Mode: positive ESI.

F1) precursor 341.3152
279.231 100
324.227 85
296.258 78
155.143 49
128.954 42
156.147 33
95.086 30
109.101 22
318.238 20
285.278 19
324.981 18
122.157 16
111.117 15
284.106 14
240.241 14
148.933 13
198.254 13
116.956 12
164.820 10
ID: Best ion formula, uncertain: C20H41N2O2+. This scan alone may not settle the call. RT 752 s.

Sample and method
Sample origin: Mus musculus
Acquired on: LTQ Orbitrap Velos
Strain: C57BL/6J
Treatment: wild-type West Nile virus
Extract: MPLEx chloroform/methanol, lipid phase
Time: 4 days
Method: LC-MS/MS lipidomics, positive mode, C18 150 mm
Material: brain cortex
Project: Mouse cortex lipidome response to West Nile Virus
Tags: omics, lipidomics, WNV
MassIVE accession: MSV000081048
